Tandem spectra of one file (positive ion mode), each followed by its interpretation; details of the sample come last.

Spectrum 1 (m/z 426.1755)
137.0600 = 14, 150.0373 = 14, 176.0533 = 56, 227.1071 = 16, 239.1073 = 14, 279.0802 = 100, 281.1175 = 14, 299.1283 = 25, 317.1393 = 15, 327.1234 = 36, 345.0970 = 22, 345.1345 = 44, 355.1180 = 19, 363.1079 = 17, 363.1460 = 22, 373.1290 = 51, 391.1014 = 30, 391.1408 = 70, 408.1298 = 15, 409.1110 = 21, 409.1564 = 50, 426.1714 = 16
Tentative composition C20H28NO9+. It comes off at 223 s.

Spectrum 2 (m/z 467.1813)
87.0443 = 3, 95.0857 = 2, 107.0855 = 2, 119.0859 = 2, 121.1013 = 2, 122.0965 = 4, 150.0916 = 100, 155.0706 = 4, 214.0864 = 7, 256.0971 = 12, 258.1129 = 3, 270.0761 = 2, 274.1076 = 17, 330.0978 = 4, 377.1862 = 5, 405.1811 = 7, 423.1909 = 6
Tentative composition C25H27N2O7+. It comes off at 444 s.
Annotated peaks: 122.0965 C8H12N+; 150.0916 C9H12NO+; 214.0864 C13H12NO2+; 256.0971 C15H14NO3+; 274.1076 C15H16NO4+; 377.1862 C23H25N2O3+ loss of C2H2O4; 405.1811 C24H25N2O4+ loss of CH2O3; 423.1909 C24H27N2O5+ loss of CO2

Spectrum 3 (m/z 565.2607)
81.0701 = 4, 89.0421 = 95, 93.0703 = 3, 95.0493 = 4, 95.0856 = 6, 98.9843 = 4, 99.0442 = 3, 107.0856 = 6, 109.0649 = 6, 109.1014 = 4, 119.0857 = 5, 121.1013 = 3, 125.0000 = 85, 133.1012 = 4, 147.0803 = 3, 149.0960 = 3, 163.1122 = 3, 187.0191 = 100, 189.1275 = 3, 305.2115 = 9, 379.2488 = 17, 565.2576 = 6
By mass alone: 119.0857 C9H11+, 109.0649 C7H9O+, 107.0856 C8H11+, 95.0856 C7H11+. No confident formula. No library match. It comes off at 508 s.

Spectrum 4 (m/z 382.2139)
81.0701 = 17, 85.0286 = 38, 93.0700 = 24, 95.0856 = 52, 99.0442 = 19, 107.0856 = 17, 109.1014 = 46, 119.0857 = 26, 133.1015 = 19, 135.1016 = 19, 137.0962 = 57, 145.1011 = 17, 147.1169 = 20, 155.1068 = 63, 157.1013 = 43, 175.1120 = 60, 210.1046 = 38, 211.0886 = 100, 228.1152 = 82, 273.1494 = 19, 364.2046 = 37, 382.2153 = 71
Mass differences fit H2O to 364.2046. Tentative formulas, best first: C20H33NO4P+, score 0.88. If right, neutral C20H32NO4P, [M+H]+. If C20H33NO4P+: fragment formulas: 364.2046 C20H31NO3P+, 175.1120 C12H15O+, 157.1013 C12H13+, 147.1169 C11H15+, 145.1011 C11H13+, 137.0962 C9H13O+, 133.1015 C10H13+, 119.0857 C9H11+, 109.1014 C8H13+, 107.0856 C8H11+, 95.0856 C7H11+, 93.0700 C7H9+, 81.0701 C6H9+. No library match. It comes off at 570 s.

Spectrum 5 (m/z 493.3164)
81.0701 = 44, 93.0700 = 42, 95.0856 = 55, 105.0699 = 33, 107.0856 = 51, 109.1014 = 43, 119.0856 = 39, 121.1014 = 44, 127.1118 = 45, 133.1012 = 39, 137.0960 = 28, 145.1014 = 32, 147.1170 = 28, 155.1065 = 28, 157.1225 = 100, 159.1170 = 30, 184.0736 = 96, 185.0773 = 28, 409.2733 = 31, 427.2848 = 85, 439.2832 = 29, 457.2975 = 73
Tentative formulas, best first: C28H45O7+, score 0.84. If C28H45O7+: fragment formulas: 439.2832 C28H39O4+, 427.2848 C27H39O4+, 409.2733 C27H37O3+, 159.1170 C12H15+, 157.1225 C9H17O2+, 155.1065 C9H15O2+, 147.1170 C11H15+, 145.1014 C11H13+, 137.0960 C9H13O+, 133.1012 C10H13+, 127.1118 C8H15O+, 121.1014 C9H13+, 119.0856 C9H11+, 109.1014 C8H13+, 107.0856 C8H11+, 105.0699 C8H9+, 95.0856 C7H11+, 93.0700 C7H9+, 81.0701 C6H9+. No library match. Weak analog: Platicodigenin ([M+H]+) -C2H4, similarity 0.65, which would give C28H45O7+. It comes off at 574 s.

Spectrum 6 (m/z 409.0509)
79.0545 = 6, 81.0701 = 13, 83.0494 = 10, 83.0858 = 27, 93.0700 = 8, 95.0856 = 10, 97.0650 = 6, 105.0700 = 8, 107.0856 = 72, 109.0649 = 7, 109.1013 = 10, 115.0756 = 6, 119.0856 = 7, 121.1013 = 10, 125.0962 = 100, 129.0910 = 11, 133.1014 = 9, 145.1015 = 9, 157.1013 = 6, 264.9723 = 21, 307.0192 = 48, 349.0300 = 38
Mass differences fit C2H4O2 to 349.0300. By mass alone: 157.1013 C12H13+, 145.1015 C11H13+, 133.1014 C10H13+, 129.0910 C7H13O2+, 125.0962 C8H13O+, 121.1013 C9H13+, 119.0856 C9H11+, 115.0756 C6H11O2+, 109.1013 C8H13+, 109.0649 C7H9O+, 107.0856 C8H11+, 105.0700 C8H9+, 97.0650 C6H9O+, 95.0856 C7H11+, 93.0700 C7H9+, 83.0858 C6H11+, 83.0494 C5H7O+, 81.0701 C6H9+, 79.0545 C6H7+. Tentative formulas, best first: C12H19NaO12P+, score 0.26; C19H18ClO6S+, score 0.09. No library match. It comes off at 579 s.

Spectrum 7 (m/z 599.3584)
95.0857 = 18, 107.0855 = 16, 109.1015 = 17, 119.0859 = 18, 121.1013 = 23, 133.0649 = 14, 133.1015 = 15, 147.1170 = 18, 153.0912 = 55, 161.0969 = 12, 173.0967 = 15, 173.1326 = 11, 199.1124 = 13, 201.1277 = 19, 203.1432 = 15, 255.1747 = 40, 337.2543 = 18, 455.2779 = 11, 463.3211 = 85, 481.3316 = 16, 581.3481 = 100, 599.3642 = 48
Likely formula C35H50O8 ([M+H]+, ion C35H51O8+). It comes off at 624 s.
Annotated peaks: 95.0857 C7H11+; 107.0855 C8H11+; 109.1015 C8H13+; 119.0859 C9H11+; 121.1013 C9H13+; 133.0649 C9H9O+; 133.1015 C10H13+; 147.1170 C11H15+; 153.0912 C9H13O2+; 161.0969 C11H13O+; 173.0967 C12H13O+; 173.1326 C13H17+; 199.1124 C14H15O+; 201.1277 C14H17O+; 203.1432 C14H19O+; 255.1747 C18H23O+; 463.3211 C31H43O3+; 481.3316 C31H45O4+; 581.3481 C35H49O7+ loss of H2O; 599.3642 precursor

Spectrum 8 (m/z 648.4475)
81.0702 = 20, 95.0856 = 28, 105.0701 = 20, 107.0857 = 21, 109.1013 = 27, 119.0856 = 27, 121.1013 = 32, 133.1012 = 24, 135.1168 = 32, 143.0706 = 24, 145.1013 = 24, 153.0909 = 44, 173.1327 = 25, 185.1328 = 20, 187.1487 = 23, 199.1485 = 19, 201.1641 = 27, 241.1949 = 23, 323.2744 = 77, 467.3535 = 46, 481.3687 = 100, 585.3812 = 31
Tentative composition C37H62NO8+. It comes off at 647 s.
Ranked candidates for C37H58O8 [M+NH4]+: CCC(C)C(=O)OC1C(O)C2(COC(C)=O)C(O)CC3(C)C(=CCC4C5(C)CCC(O)C(C)(C=O)C5CCC43C)C2CC1(C)C (14%); CC=C(C)C(=O)OCC1(C)C(O)CCC2(C)C1CCC1(C)C2CC=C2C3CC(C)(C)C(O)C(O)C3(COC(C)=O)C(O)CC21C (13%); other (73%)
Annotated peaks: 81.0702 C6H9+; 95.0856 C7H11+; 105.0701 C8H9+; 107.0857 C8H11+; 109.1013 C8H13+; 119.0856 C9H11+; 121.1013 C9H13+; 133.1012 C10H13+; 135.1168 C10H15+; 143.0706 C7H11O3+; 145.1013 C11H13+; 153.0909 C9H13O2+; 173.1327 C13H17+; 185.1328 C14H17+; 187.1487 C14H19+; 199.1485 C15H19+; 201.1641 C15H21+; 241.1949 C18H25+; 323.2744 C24H35+; 467.3535 C31H47O3+; 481.3687 C32H49O3+

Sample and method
Source given for the study: environmental samples
MS platform: Q Exactive
Study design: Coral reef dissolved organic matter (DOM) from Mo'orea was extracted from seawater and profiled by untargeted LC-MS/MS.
Method: Q Exactive LC-MS/MS, PPL extract
Setting: coral reef, Mo'orea
Material: seawater DOM (PPL extract)
Project: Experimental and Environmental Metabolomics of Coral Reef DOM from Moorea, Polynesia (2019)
